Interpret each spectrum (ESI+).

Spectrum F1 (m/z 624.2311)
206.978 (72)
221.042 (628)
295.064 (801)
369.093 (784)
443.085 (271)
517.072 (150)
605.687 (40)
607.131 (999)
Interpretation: Likely siloxane background ion. A better scan would help confirm this. RT = 3176 s

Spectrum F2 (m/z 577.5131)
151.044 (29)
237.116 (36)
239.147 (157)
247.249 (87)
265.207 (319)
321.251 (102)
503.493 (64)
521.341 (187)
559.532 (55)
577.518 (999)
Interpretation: Best ion formula, uncertain: C37H69O4+. A better scan would help confirm this. RT = 3081 s

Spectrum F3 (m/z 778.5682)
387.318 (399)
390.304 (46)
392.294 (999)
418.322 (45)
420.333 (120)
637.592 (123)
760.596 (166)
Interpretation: Composition C45H81NO7P+; not identified further. A better scan would help confirm this. RT = 3099 s

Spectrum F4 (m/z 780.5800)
364.238 (845)
389.286 (134)
390.274 (270) (C20H41NO4P+)
392.275 (350) (C23H38NO4+)
393.276 (243) (C27H37O2+)
394.286 (137)
417.309 (464) (C23H46O4P+)
418.278 (127)
639.577 (999) (C40H80O3P+)
762.600 (300)
Interpretation: Best ion formula, uncertain: C45H83NO7P+. A better scan would help confirm this. RT = 3088 s

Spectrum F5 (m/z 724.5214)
361.269 (296)
364.261 (999) (C25H34NO+)
681.497 (42)
706.563 (156)
Interpretation: Best ion formula, uncertain: C41H75NO7P+. RT = 3145 s

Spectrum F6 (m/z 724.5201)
361.290 (310)
364.257 (999) (C18H39NO4P+)
681.518 (52) (C40H74O6P+ (loss of HNCO))
706.567 (161)
Interpretation: Best ion formula, uncertain: C41H75NO7P+. RT = 3011 s

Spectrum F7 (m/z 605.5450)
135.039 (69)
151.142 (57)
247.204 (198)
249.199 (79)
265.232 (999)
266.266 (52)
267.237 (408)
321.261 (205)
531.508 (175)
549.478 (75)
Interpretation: Best ion formula, uncertain: C39H73O4+. A better scan would help confirm this. RT = 3086 s

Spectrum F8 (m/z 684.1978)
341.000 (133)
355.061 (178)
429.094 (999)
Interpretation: Likely siloxane background ion. A better scan would help confirm this. RT = 3098 s

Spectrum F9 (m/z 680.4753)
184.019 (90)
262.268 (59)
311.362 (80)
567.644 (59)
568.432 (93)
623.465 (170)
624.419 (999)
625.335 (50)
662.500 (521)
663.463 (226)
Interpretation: Best ion formula, uncertain: C42H67NO4P+. This ion alone may not settle the call. RT = 3071 s

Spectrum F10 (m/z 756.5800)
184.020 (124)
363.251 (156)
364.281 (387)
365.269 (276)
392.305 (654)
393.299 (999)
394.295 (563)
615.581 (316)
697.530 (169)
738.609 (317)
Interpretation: Ranked ion formulas (unconfirmed): C41H84NNaO7P+ (88% of fragment height). RT = 3079 s

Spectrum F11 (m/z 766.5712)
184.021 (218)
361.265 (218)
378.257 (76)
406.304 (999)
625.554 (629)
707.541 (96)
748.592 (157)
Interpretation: Best ion formula, uncertain: C44H81NO7P+. A better scan would help confirm this. RT = 3093 s

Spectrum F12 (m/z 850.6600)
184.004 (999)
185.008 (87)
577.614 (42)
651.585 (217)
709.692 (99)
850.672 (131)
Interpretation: Best ion formula, uncertain: C50H93NO7P+. RT = 3170 s

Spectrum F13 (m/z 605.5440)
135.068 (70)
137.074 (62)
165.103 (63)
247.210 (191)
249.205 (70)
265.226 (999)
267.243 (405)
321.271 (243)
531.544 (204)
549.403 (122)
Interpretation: Composition C39H73O4+; not identified further. A better scan would help confirm this. RT = 3020 s

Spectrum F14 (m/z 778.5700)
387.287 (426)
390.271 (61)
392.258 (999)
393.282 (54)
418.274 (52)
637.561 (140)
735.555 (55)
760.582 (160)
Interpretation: Best ion formula, uncertain: C45H81NO7P+. RT = 3175 s

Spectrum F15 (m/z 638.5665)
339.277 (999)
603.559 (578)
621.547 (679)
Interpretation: Composition C39H76NO5+; not identified further. A better scan would help confirm this. RT = 3203 s

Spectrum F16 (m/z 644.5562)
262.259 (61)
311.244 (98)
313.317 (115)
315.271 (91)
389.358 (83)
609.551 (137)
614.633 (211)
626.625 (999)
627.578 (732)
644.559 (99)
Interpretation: Likely inorganic or metal-containing ion. RT = 3165 s

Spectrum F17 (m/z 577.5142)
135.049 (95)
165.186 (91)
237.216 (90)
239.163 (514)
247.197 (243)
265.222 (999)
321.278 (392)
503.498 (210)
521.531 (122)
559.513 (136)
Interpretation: Composition C37H69O4+; not identified further. A better scan would help confirm this. RT = 3147 s

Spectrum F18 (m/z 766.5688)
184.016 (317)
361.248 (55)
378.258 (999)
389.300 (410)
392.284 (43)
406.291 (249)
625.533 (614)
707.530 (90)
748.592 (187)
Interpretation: Best ion formula, uncertain: C44H81NO7P+. A better scan would help confirm this. RT = 3010 s

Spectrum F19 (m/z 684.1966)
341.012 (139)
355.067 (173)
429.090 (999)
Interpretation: Likely siloxane background ion. A better scan would help confirm this. RT = 3160 s

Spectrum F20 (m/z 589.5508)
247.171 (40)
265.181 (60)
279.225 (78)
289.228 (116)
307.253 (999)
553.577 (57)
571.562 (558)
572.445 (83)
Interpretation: Composition C39H73O3+; not identified further. A better scan would help confirm this. Much of the strong signal is not assigned to this ion. RT = 3195 s

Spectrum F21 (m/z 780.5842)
389.315 (401) (C22H46O3P+)
392.292 (999) (C27H38NO+)
639.597 (62)
762.609 (136)
Interpretation: Best ion formula, uncertain: C45H83NO7P+. RT = 3151 s

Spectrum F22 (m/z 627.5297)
269.203 (101)
293.205 (118)
311.224 (327)
341.303 (999) (C21H41O3+)
385.275 (117)
387.280 (63)
609.548 (267)
Interpretation: Best ion formula, uncertain: C41H71O4+. RT = 3154 s

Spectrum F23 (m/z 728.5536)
337.235 (215) (C20H33O4+)
339.248 (206)
364.247 (132) (C21H34NO4+)
365.287 (61)
390.260 (921) (C23H36NO4+)
392.255 (999) (C26H34NO2+)
587.553 (40)
710.560 (251)
Interpretation: Best ion formula, uncertain: C41H79NO7P+. Likely class: Glycerophospholipids. A better scan would help confirm this. RT = 3073 s

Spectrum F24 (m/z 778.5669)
387.318 (435)
392.288 (999) (C20H43NO4P+)
418.304 (48) (C22H45NO4P+)
637.579 (101)
760.576 (158)
Interpretation: Best ion formula, uncertain: C45H81NO7P+. Likely class: Glycerophospholipids. RT = 3030 s

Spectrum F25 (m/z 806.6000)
184.030 (186)
361.261 (137)
392.278 (999) (C23H38NO4+)
415.324 (520)
420.338 (170)
421.327 (262) (C26H45O4+)
422.342 (131)
446.358 (830) (C28H48NO3+)
665.629 (202)
788.644 (322)
Interpretation: Best ion formula, uncertain: C47H85NO7P+. Likely class: Glycerophospholipids. RT = 3178 s

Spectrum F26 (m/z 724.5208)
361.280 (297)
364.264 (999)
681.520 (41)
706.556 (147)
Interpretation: Best ion formula, uncertain: C41H75NO7P+. A better scan would help confirm this. RT = 3074 s

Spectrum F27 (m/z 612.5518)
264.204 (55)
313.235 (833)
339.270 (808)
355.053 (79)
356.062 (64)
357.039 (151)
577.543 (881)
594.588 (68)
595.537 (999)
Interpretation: Best ion formula, uncertain: C37H74NO5+. A better scan would help confirm this. RT = 3193 s

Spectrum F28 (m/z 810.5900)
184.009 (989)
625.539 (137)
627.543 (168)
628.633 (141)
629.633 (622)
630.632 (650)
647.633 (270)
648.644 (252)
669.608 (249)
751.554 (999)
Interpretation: Best ion formula, uncertain: C46H85NO8P+. A better scan would help confirm this. RT = 3198 s

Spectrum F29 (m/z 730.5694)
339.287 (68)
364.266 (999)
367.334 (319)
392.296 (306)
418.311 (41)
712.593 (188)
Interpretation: Best ion formula, uncertain: C41H81NO7P+. RT = 3162 s

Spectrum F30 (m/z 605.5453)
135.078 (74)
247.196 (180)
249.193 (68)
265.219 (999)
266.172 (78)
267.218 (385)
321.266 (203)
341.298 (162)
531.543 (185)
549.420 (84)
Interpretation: Best ion formula, uncertain: C39H73O4+. RT = 3163 s

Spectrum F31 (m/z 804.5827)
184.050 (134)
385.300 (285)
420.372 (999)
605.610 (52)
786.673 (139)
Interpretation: Best ion formula, uncertain: C47H83NO7P+. A better scan would help confirm this. RT = 3159 s

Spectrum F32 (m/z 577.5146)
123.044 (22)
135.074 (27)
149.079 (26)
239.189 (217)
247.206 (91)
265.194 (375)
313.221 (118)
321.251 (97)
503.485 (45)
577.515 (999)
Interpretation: Composition C37H69O4+; not identified further. A better scan would help confirm this. RT = 3206 s

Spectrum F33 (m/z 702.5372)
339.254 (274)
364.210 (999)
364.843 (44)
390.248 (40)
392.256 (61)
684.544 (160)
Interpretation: Best ion formula, uncertain: C39H77NO7P+. RT = 3068 s

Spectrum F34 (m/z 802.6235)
184.023 (999) (C7H6NO5+)
184.936 (52)
418.292 (93) (C25H40NO4+)
603.582 (102)
617.619 (42) (C42H81O2+)
661.652 (46)
759.579 (131)
Interpretation: Best ion formula, uncertain: C45H89NO8P+. A better scan would help confirm this. RT = 3082 s

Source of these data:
Sample origin: Homo sapiens
Mass spectrometer: LTQ Orbitrap Velos
Preparation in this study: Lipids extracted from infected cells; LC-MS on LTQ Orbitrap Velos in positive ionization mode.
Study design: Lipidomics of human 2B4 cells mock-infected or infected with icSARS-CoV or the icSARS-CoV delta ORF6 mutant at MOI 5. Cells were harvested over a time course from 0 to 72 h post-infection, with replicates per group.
Dose: MOI 5
Method: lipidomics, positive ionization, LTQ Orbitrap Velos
Treatment: icSARS-CoV delta ORF6 mutant infection
Strain: 2B4
Time: 0 h post-infection
Material: cells
Project: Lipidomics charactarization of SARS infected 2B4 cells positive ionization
